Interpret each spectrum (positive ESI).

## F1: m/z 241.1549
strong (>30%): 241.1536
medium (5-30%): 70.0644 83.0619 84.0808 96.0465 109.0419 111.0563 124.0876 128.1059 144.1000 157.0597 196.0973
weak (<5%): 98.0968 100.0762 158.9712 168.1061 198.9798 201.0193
Mass differences fit C2H7N to 196.0973. The ion is C12H21N2O3+. A better scan would help confirm this. Elutes at 0.4 min.

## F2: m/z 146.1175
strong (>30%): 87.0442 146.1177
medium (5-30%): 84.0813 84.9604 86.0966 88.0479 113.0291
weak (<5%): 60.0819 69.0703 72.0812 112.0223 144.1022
Mass differences fit C3H9N to 87.0442, C2H4O2 to 86.0966. Tentatively Acetylcholine, CC(=O)OCC[N+](C)(C)C (C7H16NO2, [M]+). Elutes at 0.2 min.
Structure candidates for C7H16NO2 [M]+, most likely first: Acetylcholine, CC(=O)OCC[N+](C)(C)C 0.56; Deoxycarnitine, C[N+](C)(C)CCCC(=O)O 0.09; not listed 0.35

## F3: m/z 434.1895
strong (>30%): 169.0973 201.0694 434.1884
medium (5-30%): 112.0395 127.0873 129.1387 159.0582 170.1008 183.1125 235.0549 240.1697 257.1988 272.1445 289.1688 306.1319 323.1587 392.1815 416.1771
Ion C17H32N5O4S2+, likely [M+H]+ of C17H31N5O4S2; structure open. Elutes at 0.5 min.

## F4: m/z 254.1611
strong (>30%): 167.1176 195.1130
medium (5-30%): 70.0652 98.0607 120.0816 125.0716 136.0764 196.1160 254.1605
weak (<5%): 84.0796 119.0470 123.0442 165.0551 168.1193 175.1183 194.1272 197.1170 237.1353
Peaks explained: 195.1130 C10H15N2O2+, 167.1176 C9H15N2O+, 125.0716 C6H9N2O+, 98.0607 C5H8NO+. [M+H]+ of C11H19N5O2; a weak lead is Verpacamide A, NC(N)=NCCCC1NC(=O)C2CCCN2C1=O or something close to it. Elutes at 0.5 min.
Structure candidates for C11H19N5O2 [M+H]+, most likely first: Verpacamide A, NC(N)=NCCCC1NC(=O)C2CCCN2C1=O 0.66; not listed 0.34

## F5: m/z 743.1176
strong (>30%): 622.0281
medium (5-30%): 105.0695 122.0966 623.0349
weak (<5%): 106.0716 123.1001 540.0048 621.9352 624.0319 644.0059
Low-mass fragments fit 122.0966 C8H12N+, 105.0695 C8H9+. Elutes at 0.8 min.

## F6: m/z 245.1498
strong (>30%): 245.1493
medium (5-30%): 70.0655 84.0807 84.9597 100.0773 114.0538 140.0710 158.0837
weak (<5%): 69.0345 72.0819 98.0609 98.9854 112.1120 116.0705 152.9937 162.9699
The ion is C11H21N2O4+. A better scan would help confirm this. Elutes at 0.3 min.

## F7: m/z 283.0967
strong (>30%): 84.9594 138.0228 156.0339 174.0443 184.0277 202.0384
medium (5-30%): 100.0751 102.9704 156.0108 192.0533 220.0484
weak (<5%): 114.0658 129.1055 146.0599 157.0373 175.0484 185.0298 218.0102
Likely calcium adduct ion: CaC11H19N2O4+. Elutes at 0.6 min.

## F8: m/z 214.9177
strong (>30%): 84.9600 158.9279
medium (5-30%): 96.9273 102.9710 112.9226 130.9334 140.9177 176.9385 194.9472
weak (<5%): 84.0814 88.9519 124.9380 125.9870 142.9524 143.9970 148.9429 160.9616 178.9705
Reads as inorganic or metal-containing ion. Elutes at 0.2 min.

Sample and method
Species: Acinonyx jubatus
Instrument: maXis
Study design: Fecal metabolomes of captive cheetahs were profiled during a planned diet change, as part of a study of cheetah liver necrosis syndrome.
This injection: material: feces; method: C18 UHPLC, maXis Q-TOF, positive mode; extract: 50% methanol; treatment: diet transition phase 3
Study: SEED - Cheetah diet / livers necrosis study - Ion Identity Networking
Tags: cheetah, liver, diet, food, fecal
Accession: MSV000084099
